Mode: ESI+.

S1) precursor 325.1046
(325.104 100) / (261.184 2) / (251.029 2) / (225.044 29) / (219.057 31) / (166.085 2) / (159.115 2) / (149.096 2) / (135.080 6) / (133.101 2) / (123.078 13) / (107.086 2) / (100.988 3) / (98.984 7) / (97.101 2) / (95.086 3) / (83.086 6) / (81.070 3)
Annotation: Tentative composition C17H18NaO5+. A better scan would help confirm this. Retention 238 s.

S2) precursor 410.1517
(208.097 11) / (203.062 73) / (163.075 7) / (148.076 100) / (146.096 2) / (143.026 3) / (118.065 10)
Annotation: Candidate ion formulas, none certain: C23H25NO4P+ (100% of fragment height); C24H25ClNO3+ (100% of fragment height). Top candidate: [M+H]+ of C23H24NO4P. Under C23H25NO4P+: assigned ions: 148.076 C9H10NO+, 118.065 C8H8N+. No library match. Retention 238 s.

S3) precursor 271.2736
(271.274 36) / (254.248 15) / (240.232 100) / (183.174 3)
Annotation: [M+H]+ of C16H34N2O; a weak lead is N-[3-(methylamino)propyl]dodecanamide, CCCCCCCCCCCC(=O)NCCCNC or something close to it. Estimated probability 0.67. Retention 238 s.
Structure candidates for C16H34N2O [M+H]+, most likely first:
- N-[3-(methylamino)propyl]dodecanamide, CCCCCCCCCCCC(=O)NCCCNC 67%
- other 33%
Peaks:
- m/z 240.232 C15H30NO+ (CH5N lost)
- m/z 254.248 C16H32NO+ (NH3 lost)
- m/z 271.274 precursor

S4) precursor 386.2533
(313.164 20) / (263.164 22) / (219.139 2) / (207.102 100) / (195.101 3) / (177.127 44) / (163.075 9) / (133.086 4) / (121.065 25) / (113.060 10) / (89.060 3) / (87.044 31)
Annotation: Likely Cc1cc(CCC(=O)OCCOCCOCCO)cc(C(C)(C)C)c1O (C20H32O6, [M+NH4]+). Likely class: Benzene and substituted derivatives. Estimated probability 0.80. Retention 241 s.
Structure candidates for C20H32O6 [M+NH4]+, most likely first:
- Cc1cc(CCC(=O)OCCOCCOCCO)cc(C(C)(C)C)c1O 80%
- other 20%
Peaks:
- m/z 87.044 C4H7O2+
- m/z 113.060 C6H9O2+
- m/z 121.065 C8H9O+
- m/z 163.075 C10H11O2+
- m/z 177.127 C12H17O+ (piece *Cc1cc(C)c(O)c(C(C)(C)C)c1)
- m/z 207.102 C12H15O3+
- m/z 313.164 C16H25O6+ (piece *c1cc(CCC(=O)OCCOCCOCCO)cc(C)c1O)

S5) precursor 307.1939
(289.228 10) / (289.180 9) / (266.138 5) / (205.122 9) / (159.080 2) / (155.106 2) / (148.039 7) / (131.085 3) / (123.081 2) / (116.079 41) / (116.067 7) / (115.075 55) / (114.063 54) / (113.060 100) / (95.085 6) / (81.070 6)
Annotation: Fragments with one fitting formula: 115.075 C6H11O2+, 95.085 C7H11+, 81.070 C6H9+. No confident formula. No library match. Retention 241 s.

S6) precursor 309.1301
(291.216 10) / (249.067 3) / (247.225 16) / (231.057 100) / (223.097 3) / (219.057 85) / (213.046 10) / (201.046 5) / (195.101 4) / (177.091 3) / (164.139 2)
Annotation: Tentative composition C14H22NaO6+. Another ion of the same compound would help confirm this. Retention 244 s.

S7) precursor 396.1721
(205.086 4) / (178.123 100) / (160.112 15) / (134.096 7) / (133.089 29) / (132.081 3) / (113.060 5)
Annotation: Fragments with one fitting formula: 160.112 C11H14N+, 134.096 C9H12N+, 113.060 C6H9O2+. Candidate ion formulas, none certain: C24H27ClNO2+ (100% of fragment height); C23H27NO3P+ (100% of fragment height). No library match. Retention 244 s.

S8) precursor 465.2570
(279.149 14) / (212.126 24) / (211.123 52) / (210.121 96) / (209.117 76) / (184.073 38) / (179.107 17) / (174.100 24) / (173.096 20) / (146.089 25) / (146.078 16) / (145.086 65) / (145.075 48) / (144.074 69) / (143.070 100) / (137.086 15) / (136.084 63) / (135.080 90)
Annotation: Fragments with one fitting formula: 145.086 C7H13O3+, 143.070 C7H11O3+, 135.080 C9H11O+. No confident formula. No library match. Retention 247 s.

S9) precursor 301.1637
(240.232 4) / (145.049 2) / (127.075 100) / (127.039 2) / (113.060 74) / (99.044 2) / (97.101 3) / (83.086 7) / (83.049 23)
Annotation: Ion C15H25O6+, likely [M+H]+ of C15H24O6; structure open. Estimated probability 0.90. Retention 248 s.
Structure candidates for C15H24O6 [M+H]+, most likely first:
- C=C(C)C(=O)OCCOCCOCCOC(=O)C(C)=CC (in silico) 20%
- other 80%
Peaks:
- m/z 83.049 C5H7O+
- m/z 83.086 C6H11+
- m/z 113.060 C6H9O2+
- m/z 127.075 C7H11O2+

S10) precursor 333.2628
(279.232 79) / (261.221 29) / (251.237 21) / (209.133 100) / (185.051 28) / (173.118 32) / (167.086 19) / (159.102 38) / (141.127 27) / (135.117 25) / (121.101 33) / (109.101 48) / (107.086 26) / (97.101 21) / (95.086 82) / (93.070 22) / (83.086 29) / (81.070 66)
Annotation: Tentative composition C18H37O5+. Estimated probability 0.83. Retention 252 s.
Structure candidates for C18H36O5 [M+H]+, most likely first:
- Isophloionolic acid, O=C(O)CCCCCCCC(O)C(O)CCCCCCCCO 14%
- 9,10,12-trihydroxyoctadecanoic acid, CCCCCCC(O)CC(O)C(O)CCCCCCCC(=O)O 4%
- other 82%
Peaks:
- m/z 81.070 C6H9+
- m/z 83.086 C6H11+
- m/z 93.070 C7H9+
- m/z 95.086 C7H11+
- m/z 97.101 C7H13+
- m/z 107.086 C8H11+
- m/z 109.101 C8H13+
- m/z 121.101 C9H13+
- m/z 135.117 C10H15+
- m/z 141.127 C9H17O+
- m/z 159.102 C8H15O3+
- m/z 173.118 C9H17O3+
- m/z 251.237 C17H31O+ (CH6O4 lost)
- m/z 261.221 C18H29O+ (H8O4 lost)
- m/z 279.232 C18H31O2+ (3 H2O lost)

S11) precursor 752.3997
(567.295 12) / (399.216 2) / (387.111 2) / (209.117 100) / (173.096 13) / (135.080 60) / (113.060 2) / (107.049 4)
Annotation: Ion C42H58NO11+, likely [M+NH4]+ of C42H54O11; structure open. Likely class: Benzene and substituted derivatives. Estimated probability 0.88. Retention 252 s.
Structure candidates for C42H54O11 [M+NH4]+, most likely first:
- CC(C)(c1ccc(OCC(O)CO)cc1)c1ccc(OCC(O)COCC(O)COc2ccc(C(C)(C)c3ccc(OCC(O)CO)cc3)cc2)cc1 (in silico) 15%
- CC(C)(c1ccc(OCC(O)CO)cc1)c1ccc(OCC(O)COC(CO)COc2ccc(C(C)(C)c3ccc(OCC(O)CO)cc3)cc2)cc1 7%
- other 78%
Peaks:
- m/z 107.049 C7H7O+
- m/z 135.080 C9H11O+
- m/z 173.096 C12H13O+
- m/z 209.117 C12H17O3+
- m/z 567.295 C33H43O8+

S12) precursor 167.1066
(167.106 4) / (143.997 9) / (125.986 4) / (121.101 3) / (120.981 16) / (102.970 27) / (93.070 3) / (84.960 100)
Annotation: Tentative composition C10H15O2+. Some main peaks are unassigned, so the spectrum may be mixed. Retention 256 s.

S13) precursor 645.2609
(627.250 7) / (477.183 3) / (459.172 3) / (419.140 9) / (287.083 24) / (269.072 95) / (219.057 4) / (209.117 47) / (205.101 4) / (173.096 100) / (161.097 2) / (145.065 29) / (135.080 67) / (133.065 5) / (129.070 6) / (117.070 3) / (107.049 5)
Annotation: Candidate ion formulas, none certain: C37H42O8P+ (98% of fragment height); C27H41N4O14+ (100% of fragment height). Top candidate: [M+H]+ of C37H41O8P. Under C37H42O8P+: peaks explained: 627.250 C37H40O7P+, 419.140 C25H24O4P+, 287.083 C16H16O3P+, 209.117 C12H17O3+, 205.101 C16H13+, 173.096 C12H13O+, 145.065 C10H9O+, 135.080 C9H11O+, 133.065 C9H9O+, 129.070 C10H9+, 107.049 C7H7O+. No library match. Retention 257 s.

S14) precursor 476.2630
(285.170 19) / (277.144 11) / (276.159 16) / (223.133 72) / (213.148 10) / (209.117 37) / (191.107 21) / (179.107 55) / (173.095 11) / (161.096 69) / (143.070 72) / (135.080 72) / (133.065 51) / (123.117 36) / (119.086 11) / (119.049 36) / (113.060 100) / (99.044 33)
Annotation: Ion C26H38NO7+, likely [M+NH4]+ of C26H34O7; structure open. A better scan would help confirm this. Estimated probability 0.79. Retention 264 s.
Structure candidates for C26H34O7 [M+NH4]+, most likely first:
- CC=CC(=O)OCC(O)COc1ccc(C(C)(C)c2ccc(OCC(O)COC)cc2)cc1 9%
- C=C(C)C(=O)OCC(O)COc1ccc(C(C)(C)c2ccc(OCC(O)COC)cc2)cc1 (in silico) 7%
- other 84%
Peaks:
- m/z 99.044 C5H7O2+
- m/z 113.060 C6H9O2+
- m/z 119.049 C8H7O+
- m/z 119.086 C9H11+
- m/z 123.117 C9H15+
- m/z 133.065 C9H9O+
- m/z 135.080 C9H11O+
- m/z 143.070 C7H11O3+
- m/z 161.096 C11H13O+
- m/z 173.095 C12H13O+
- m/z 179.107 C11H15O2+
- m/z 191.107 C12H15O2+
- m/z 209.117 C12H17O3+
- m/z 213.148 C12H21O3+
- m/z 223.133 C13H19O3+
- m/z 276.159 C16H22NO3+
- m/z 277.144 C16H21O4+
- m/z 285.170 C15H25O5+

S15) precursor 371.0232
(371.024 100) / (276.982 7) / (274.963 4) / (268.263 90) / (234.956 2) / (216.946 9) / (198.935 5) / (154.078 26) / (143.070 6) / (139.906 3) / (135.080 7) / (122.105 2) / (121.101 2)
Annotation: Reads as inorganic or metal-containing ion. A better scan would help confirm this. Estimated probability 0.78. Retention 265 s.

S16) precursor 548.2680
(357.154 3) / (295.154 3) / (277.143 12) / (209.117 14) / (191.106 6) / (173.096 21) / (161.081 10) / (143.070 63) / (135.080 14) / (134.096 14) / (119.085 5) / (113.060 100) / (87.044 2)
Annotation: Fragments with one fitting formula: 161.081 C7H13O4+, 143.070 C7H11O3+, 135.080 C9H11O+, 134.096 C9H12N+, 113.060 C6H9O2+. Candidate ion formulas, none certain: C25H42NO12+ (96% of fragment height); C29H42NO7S+ (95% of fragment height). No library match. Retention 268 s.

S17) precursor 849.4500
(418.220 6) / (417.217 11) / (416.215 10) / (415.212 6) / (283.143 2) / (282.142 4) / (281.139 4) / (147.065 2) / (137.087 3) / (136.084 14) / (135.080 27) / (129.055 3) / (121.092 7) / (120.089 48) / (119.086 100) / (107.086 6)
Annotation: Fragments with one fitting formula: 135.080 C9H11O+, 119.086 C9H11+, 107.086 C8H11+. No confident formula. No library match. Retention 269 s.

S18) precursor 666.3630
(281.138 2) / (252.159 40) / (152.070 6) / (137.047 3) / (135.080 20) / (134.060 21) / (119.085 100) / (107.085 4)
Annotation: Candidate ion formulas, none certain: C38H52NO9+ (100% of fragment height). Top candidate: [M+H]+ of C38H51NO9. Under C38H52NO9+: fragments: 252.159 C14H22NO3+, 152.070 C8H10NO2+, 135.080 C9H11O+, 134.060 C8H8NO+, 119.085 C9H11+, 107.085 C8H11+. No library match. Retention 270 s.

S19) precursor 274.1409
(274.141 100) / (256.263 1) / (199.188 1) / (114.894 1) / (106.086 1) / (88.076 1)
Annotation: The ion is C14H21NNaO3+. Another ion of the same compound would help confirm this. Retention 272 s.

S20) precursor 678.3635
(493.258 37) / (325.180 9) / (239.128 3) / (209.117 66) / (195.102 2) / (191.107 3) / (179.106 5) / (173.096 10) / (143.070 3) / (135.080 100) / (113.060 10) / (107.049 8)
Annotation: [M+NH4]+ of C39H48O9; best candidate, uncertain: CC(C)(c1ccc(OCC(O)CO)cc1)c1ccc(OCC(O)COc2ccc(C(C)(C)c3ccc(OCC(O)CO)cc3)cc2)cc1. Likely class: Benzene and substituted derivatives. Estimated probability 0.55. Retention 272 s.
Structure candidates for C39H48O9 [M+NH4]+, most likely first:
- CC(C)(c1ccc(OCC(O)CO)cc1)c1ccc(OCC(O)COc2ccc(C(C)(C)c3ccc(OCC(O)CO)cc3)cc2)cc1 55%
- COC(O)COc1ccc(C(C)(C)c2ccc(OCC(O)COc3ccc(C(C)(C)c4ccc(OCC(O)OC)cc4)cc3)cc2)cc1 9%
- other 36%
Peaks:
- m/z 107.049 C7H7O+
- m/z 113.060 C6H9O2+
- m/z 135.080 C9H11O+
- m/z 173.096 C12H13O+
- m/z 179.106 C11H15O2+
- m/z 209.117 C12H17O3+
- m/z 325.180 C21H25O3+
- m/z 493.258 C30H37O6+

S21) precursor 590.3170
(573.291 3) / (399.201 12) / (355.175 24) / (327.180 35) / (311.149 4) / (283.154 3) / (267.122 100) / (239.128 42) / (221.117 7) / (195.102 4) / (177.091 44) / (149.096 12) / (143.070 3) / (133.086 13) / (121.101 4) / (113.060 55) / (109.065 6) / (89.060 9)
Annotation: Ion C28H48NO12+, likely [M+NH4]+ of C28H44O12; structure open. Estimated probability 0.83. Retention 276 s.
Peaks:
- m/z 89.060 C4H9O2+
- m/z 109.065 C7H9O+
- m/z 113.060 C6H9O2+
- m/z 133.086 C6H13O3+
- m/z 149.096 C10H13O+
- m/z 177.091 C11H13O2+
- m/z 195.102 C11H15O3+
- m/z 221.117 C13H17O3+
- m/z 239.128 C13H19O4+
- m/z 267.122 C14H19O5+
- m/z 327.180 C17H27O6+
- m/z 355.175 C18H27O7+
- m/z 399.201 C20H31O8+

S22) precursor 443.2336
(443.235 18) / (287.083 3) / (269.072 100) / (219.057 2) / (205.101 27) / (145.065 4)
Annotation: Tentative composition C26H36O4P+. Estimated probability 0.68. Retention 277 s.
Peaks:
- m/z 145.065 C10H9O+
- m/z 205.101 C16H13+
- m/z 443.235 precursor

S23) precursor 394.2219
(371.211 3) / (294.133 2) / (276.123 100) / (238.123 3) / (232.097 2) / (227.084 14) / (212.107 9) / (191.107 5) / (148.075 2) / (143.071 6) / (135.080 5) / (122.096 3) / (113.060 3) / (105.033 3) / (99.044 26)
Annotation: Tentative composition C21H32NO6+. This spectrum alone may not be enough to confirm it. Estimated probability 0.55. Retention 279 s.
Peaks:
- m/z 99.044 C5H7O2+
- m/z 135.080 C9H11O+
- m/z 143.071 C7H11O3+
- m/z 191.107 C12H15O2+
- m/z 212.107 C14H14NO+
- m/z 276.123 C15H18NO4+

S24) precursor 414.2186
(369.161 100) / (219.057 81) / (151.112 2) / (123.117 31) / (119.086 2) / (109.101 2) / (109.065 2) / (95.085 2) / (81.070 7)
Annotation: Losses from the precursor: C2H7N to 369.161. Fragments with one fitting formula: 123.117 C9H15+, 81.070 C6H9+. Candidate ion formulas, none certain: C24H33NO3P+ (100% of fragment height). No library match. Retention 282 s.

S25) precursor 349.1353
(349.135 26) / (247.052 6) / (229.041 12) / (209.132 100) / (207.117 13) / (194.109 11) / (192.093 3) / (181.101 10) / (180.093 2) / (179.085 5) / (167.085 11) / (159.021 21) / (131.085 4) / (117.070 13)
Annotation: Tentative composition C22H22O2P+. A better scan would help confirm this. Retention 287 s.

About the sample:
Sample origin: Homo sapiens
Acquired on: Q Exactive
Preparation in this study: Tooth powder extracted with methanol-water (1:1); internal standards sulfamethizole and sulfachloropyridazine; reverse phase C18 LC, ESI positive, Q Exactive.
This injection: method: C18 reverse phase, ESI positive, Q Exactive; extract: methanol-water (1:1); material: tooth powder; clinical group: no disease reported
Project: phase2 1000 teeth
